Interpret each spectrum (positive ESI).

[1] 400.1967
LARGE (> 30 %) | 127.0754 [C7H11O2+] / 273.1121 [C16H17O4+] / 301.1071 [C17H17O5+] / 301.1439 [C18H21O4+] / 319.1176 [C17H19O6+] / 319.1541 [C18H23O5+] / 319.1910 / 337.1284 [C17H21O7+] / 347.1120 / 347.1493 [C19H23O6+] / 365.1230 / 365.1606 [C19H25O7+] / 383.1302 / 383.1782
MEDIUM (10–30 %) | 203.1066 [C13H15O2+] / 229.1217 / 231.1017 / 241.1225 [C16H17O2+] / 245.1172 / 259.0962 / 259.1330 [C16H19O3+] / 277.1075 / 287.1273 [C17H19O4+] / 291.1228 [C16H19O5+] / 305.1013 [C16H17O6+] / 305.1391 [C17H21O5+] / 329.1385 [C19H21O5+] / 337.1653 [C18H25O6+]
Identity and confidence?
C19H30NO8+; most likely C19H26O8 as [M+NH4]+. No structure assigned. Estimated probability 0.96. RT = 290 s

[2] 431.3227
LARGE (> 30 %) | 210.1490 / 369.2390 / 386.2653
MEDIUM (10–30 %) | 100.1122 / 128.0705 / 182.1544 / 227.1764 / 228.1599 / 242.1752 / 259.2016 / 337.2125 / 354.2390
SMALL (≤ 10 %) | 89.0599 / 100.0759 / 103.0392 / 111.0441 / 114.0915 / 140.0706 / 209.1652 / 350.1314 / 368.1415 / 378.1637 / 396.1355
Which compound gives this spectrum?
Tentative formulas, best first: C21H43N4O5+ 0.21. Precursor loses C2H7N to 386.2653. By mass alone: 128.0705 C6H10NO2+, 114.0915 C6H12NO+, 111.0441 C6H7O2+, 100.1122 C6H14N+. RT = 291 s

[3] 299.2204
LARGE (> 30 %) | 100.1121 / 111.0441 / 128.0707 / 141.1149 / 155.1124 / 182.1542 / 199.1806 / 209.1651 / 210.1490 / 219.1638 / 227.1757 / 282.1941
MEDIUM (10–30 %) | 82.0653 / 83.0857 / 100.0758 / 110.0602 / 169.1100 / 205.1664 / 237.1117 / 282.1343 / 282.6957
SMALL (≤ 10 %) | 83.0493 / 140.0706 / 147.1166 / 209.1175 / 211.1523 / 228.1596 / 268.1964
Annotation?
Precursor loses NH3 to 282.1941. By mass alone: 111.0441 C6H7O2+, 100.1121 C6H14N+, 83.0857 C6H11+, 83.0493 C5H7O+, 82.0653 C5H8N+. RT = 272 s

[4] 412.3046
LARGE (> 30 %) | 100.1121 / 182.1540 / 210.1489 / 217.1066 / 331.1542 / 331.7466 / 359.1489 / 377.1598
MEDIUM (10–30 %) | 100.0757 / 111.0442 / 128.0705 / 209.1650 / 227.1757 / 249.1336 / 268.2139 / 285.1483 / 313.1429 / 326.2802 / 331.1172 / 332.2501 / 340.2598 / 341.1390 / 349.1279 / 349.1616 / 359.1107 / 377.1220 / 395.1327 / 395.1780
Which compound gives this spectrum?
By mass alone: 128.0705 C6H10NO2+, 111.0442 C6H7O2+, 100.1121 C6H14N+, 100.0757 C5H10NO+. RT = 306 s

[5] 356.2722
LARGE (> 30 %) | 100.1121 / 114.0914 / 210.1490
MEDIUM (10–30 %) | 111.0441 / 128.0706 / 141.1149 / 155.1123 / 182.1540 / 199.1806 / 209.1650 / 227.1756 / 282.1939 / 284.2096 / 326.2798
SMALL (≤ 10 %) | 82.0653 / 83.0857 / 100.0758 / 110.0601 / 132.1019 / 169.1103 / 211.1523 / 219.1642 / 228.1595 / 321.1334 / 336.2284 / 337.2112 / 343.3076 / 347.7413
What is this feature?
By mass alone: 132.1019 C6H14NO2+, 128.0706 C6H10NO2+, 114.0914 C6H12NO+, 111.0441 C6H7O2+, 110.0601 C6H8NO+, 100.1121 C6H14N+, 100.0758 C5H10NO+, 83.0857 C6H11+. RT = 312 s

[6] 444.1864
LARGE (> 30 %) | 299.1283 [C18H19O4+] / 317.1386 [C18H21O5+] / 327.1227 [C19H19O5+] / 331.1179 [C18H19O6+] / 345.1336 [C19H21O6+] / 363.1443 [C19H23O7+] / 373.1265 / 381.1584 / 391.1375 / 409.1529
MEDIUM (10–30 %) | 141.0551 [C7H9O3+] / 243.1021 [C15H15O3+] / 257.1180 / 285.1119 [C17H17O4+] / 289.1083 / 303.1227 [C17H19O5+] / 313.1074 [C18H17O5+] / 327.1589 / 335.1129 [C17H19O7+] / 345.1707 / 349.1279 [C18H21O7+] / 359.1136 [C19H19O7+] / 363.1067 [C18H19O8+] / 377.1242 [C19H21O8+] / 381.1171 [C18H21O9+] / 391.1773 / 409.1114 / 427.1656
Which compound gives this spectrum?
C20H30NO10+; most likely C20H26O10 as [M+NH4]+. No structure assigned. Estimated probability 0.97. RT = 271 s

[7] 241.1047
LARGE (> 30 %) | 241.1050 [C10H18NaO5+ (precursor)]
MEDIUM (10–30 %) | 95.0857 [C7H11+] / 113.0962 [C7H13O+]
SMALL (≤ 10 %) | 83.0493 [C5H7O+] / 93.0700 [C7H9+] / 99.0441 [C5H7O2+] / 107.0856 [C8H11+] / 109.0649 [C7H9O+] / 111.0441 [C6H7O2+] / 121.0649 [C8H9O+] / 121.1014 [C9H13+] / 123.0806 [C8H11O+] / 125.0963 [C8H13O+] / 135.0802 [C9H11O+] / 135.1169 / 137.0963 [C9H13O+] / 139.0752 [C8H11O2+] / 149.0964 [C10H13O+] / 163.0753 [C10H11O2+] / 163.1120 / 177.0916 / 177.1276 / 181.0856 [C10H13O3+] / 195.1012 / 205.0858 / 205.1224 / 223.0956 / 223.1320
Best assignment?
Best ion formula, uncertain: C10H18NaO5+. This spectrum alone may not be enough to confirm it. Estimated probability 0.61. RT = 260 s

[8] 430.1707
LARGE (> 30 %) | 87.0443 [C4H7O2+] / 89.0599 [C4H9O2+] / 99.0441 [C5H7O2+] / 289.1068 [C16H17O5+] / 303.1227 [C17H19O5+] / 331.1171 [C18H19O6+] / 331.1484 / 349.1277 [C18H21O7+] / 349.1649 / 359.1493 / 367.1368 / 377.1227 [C19H21O8+] / 377.1603 / 395.1296 / 395.1725 / 413.1411
MEDIUM (10–30 %) | 257.1181 [C16H17O3+] / 261.1120 [C15H17O4+] / 271.0970 [C16H15O4+] / 275.1274 [C16H19O4+] / 285.1123 [C17H17O4+] / 289.1425 / 313.1438 / 317.1013 [C17H17O6+] / 321.1334 [C17H21O6+] / 335.1121 [C17H19O7+] / 359.1116 / 363.1071 [C18H19O8+]
Identity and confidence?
C19H28NO10+; most likely C19H24O10 as [M+NH4]+. No structure assigned. Estimated probability 0.95. RT = 287 s

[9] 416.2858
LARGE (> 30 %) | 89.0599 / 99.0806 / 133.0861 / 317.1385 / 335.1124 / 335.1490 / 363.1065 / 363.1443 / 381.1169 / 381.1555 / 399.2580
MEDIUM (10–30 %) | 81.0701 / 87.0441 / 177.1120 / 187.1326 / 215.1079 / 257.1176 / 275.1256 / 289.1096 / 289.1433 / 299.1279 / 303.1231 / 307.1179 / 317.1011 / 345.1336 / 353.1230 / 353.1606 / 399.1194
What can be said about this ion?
Ion formula C18H42NO9+; adduct and structure open. A better scan would help confirm this. Some main peaks are unassigned, so the spectrum may be mixed. RT = 285 s

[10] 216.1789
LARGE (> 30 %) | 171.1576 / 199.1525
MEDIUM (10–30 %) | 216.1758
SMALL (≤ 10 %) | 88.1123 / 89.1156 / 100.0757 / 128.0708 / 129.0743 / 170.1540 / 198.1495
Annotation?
Precursor loses NH3 to 199.1525, CH3NO to 171.1576. RT = 297 s

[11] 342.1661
LARGE (> 30 %) | 87.0442 [C4H7O2+] / 342.1652 [C15H24N3O6+ (precursor)]
MEDIUM (10–30 %) | 89.0598 [C4H9O2+] / 127.0754 [C7H11O2+] / 282.1447 [C13H20N3O4+] / 307.1182 / 324.1542 / 325.1283
SMALL (≤ 10 %) | 83.0493 [C5H7O+] / 84.0810 [C5H10N+] / 117.0548 [C5H9O3+] / 126.0917 [C7H12NO+] / 133.0859 [C6H13O3+] / 182.1298 [C9H16N3O+] / 183.0768 / 203.1064 [C13H15O2+] / 232.1095 / 251.1050 / 261.1130 / 264.1360 / 265.1193 [C13H17N2O4+] / 279.1240 / 289.1074 / 289.1433 / 300.1566 [C13H22N3O5+] / 306.1410 / 307.1528 / 325.1860
What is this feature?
Best ion formula, uncertain: C15H24N3O6+. Estimated probability 0.71. RT = 247 s

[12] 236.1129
LARGE (> 30 %) | 159.0654 [C7H11O4+]
MEDIUM (10–30 %) | 190.0997 / 204.0656 / 218.0953
SMALL (≤ 10 %) | 101.0598 / 162.0915 / 219.1135
What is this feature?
[M+NH4]+ of C9H14O6, probably triacetin, CC(=O)OCC(COC(C)=O)OC(C)=O. Estimated probability 0.71. RT = 321 s.
Ranked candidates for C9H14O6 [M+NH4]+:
- triacetin, CC(=O)OCC(COC(C)=O)OC(C)=O: 71%
- 1,1-diacetyloxypropan-2-yl acetate, CC(=O)OC(C)C(OC(C)=O)OC(C)=O: 10%
- not listed: 19%

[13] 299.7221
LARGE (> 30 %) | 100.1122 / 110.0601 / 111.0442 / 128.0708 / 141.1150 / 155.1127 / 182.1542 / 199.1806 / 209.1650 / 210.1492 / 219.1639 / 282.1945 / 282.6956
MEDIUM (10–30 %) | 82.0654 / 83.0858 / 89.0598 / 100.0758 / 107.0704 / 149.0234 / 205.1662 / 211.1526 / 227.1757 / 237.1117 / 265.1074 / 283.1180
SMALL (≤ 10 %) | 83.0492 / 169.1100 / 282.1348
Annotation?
Precursor loses NH3 to 282.6956. By mass alone: 89.0598 C4H9O2+, 83.0858 C6H11+, 83.0492 C5H7O+, 82.0654 C5H8N+. RT = 273 s

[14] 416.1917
LARGE (> 30 %) | 190.1591 [C13H20N+] / 274.2169 / 317.1382 [C18H21O5+] / 335.1493 [C18H23O6+] / 353.1598 [C18H25O7+] / 363.1437 [C19H23O7+] / 381.1553 [C19H25O8+] / 398.2698
MEDIUM (10–30 %) | 99.0441 [C5H7O2+] / 133.1013 [C10H13+] / 215.1065 [C14H15O2+] / 229.1224 / 233.1169 [C14H17O3+] / 257.1178 [C16H17O3+] / 271.1351 / 275.1275 [C16H19O4+] / 289.1437 [C17H21O4+] / 293.1384 [C16H21O5+] / 303.1222 [C17H19O5+] / 307.1546 [C17H23O5+] / 321.1330 [C17H21O6+] / 339.1447 [C17H23O7+] / 345.1332 [C19H21O6+] / 345.1703 / 349.1284 [C18H21O7+] / 353.1227 [C17H21O8+] / 381.1107 / 399.1697
Which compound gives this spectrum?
Ion formula C19H30NO9+; adduct and structure open. Estimated probability 0.99. RT = 322 s

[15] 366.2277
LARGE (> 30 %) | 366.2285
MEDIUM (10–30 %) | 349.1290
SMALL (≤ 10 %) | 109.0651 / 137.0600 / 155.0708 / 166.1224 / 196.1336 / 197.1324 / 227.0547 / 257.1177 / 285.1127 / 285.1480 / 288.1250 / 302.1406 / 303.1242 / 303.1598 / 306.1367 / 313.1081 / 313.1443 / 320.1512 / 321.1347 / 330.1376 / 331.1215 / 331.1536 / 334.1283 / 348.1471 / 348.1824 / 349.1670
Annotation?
By mass alone: 166.1224 C10H16NO+, 155.0708 C8H11O3+, 137.0600 C8H9O2+, 109.0651 C7H9O+. RT = 303 s

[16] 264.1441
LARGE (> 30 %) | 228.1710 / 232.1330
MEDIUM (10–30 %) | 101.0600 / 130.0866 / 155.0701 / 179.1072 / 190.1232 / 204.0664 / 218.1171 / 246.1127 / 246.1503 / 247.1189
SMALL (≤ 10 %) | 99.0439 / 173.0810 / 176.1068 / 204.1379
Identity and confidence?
Ion formula C11H22NO6+; adduct and structure open. A better scan would help confirm this. RT = 308 s

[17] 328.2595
LARGE (> 30 %) | 114.0915 [C6H12NO+] / 170.1542 [C10H20NO+] / 198.1490 [C11H20NO2+] / 241.1549 [C12H21N2O3+] / 328.2601 [C17H34N3O3+ (precursor)]
MEDIUM (10–30 %) | 107.0856 [C8H11+] / 247.1333 / 275.1282 / 293.1386 / 311.1492
SMALL (≤ 10 %) | 85.0650 [C5H9O+] / 88.1122 [C5H14N+] / 96.0809 [C6H10N+] / 128.0707 [C6H10NO2+] / 131.1179 [C6H15N2O+] / 151.1118 / 197.1651 [C11H21N2O+] / 205.1231 / 206.1175 / 219.1381 / 224.1281 / 229.1224 / 233.1173 / 265.1068 / 265.1438 / 293.1032 / 296.1119 / 311.1130
What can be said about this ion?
C17H34N3O3+; most likely C17H33N3O3 as [M+H]+. No structure assigned. Estimated probability 0.87. RT = 327 s

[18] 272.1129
LARGE (> 30 %) | 89.0598 [C4H9O2+] / 107.0703 [C4H11O3+] / 149.0234 [C8H5O3+]
MEDIUM (10–30 %) | 193.0496 [C10H9O4+]
SMALL (≤ 10 %) | 237.0759 [C12H13O5+]
Which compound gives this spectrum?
Tentatively 2-[2-(2-hydroxyethoxy)ethoxycarbonyl]benzoic acid, O=C(O)c1ccccc1C(=O)OCCOCCO (C12H14O6, [M+NH4]+). Class: Benzene and substituted derivatives. Estimated probability 0.65. RT = 269 s.
Ranked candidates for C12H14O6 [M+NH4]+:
- 2-[2-(2-hydroxyethoxy)ethoxycarbonyl]benzoic acid, O=C(O)c1ccccc1C(=O)OCCOCCO: 65%
- not listed: 35%

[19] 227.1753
LARGE (> 30 %) | 100.1121 [C6H14N+] / 209.1663 / 227.1758 [C12H23N2O2+ (precursor)]
MEDIUM (10–30 %) | 109.1013 [C8H13+] / 151.1119 [C10H15O+]
SMALL (≤ 10 %) | 83.0856 [C6H11+] / 93.0699 / 95.0856 / 99.0442 [C5H7O2+] / 99.0805 [C6H11O+] / 107.0856 [C8H11+] / 121.1012 / 123.0805 [C8H11O+] / 127.0755 / 127.1118 [C8H15O+] / 133.1011 / 149.0963 / 149.1327 / 191.1433 / 210.1490 [C12H20NO2+]
What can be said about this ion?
Tentatively 1,8-diazacyclotetradecane-2,7-dione, O=C1CCCCC(=O)NCCCCCCN1 (C12H22N2O2, [M+H]+). Estimated probability 0.64. RT = 288 s.
Ranked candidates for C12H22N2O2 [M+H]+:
- 1,8-diazacyclotetradecane-2,7-dione, O=C1CCCCC(=O)NCCCCCCN1: 64%
- not listed: 36%

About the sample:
Source given for the study: environmental samples
Instrument: Q Exactive
This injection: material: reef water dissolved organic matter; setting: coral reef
Dataset: Moorea2021 Diel PearlJam Recharge
MassIVE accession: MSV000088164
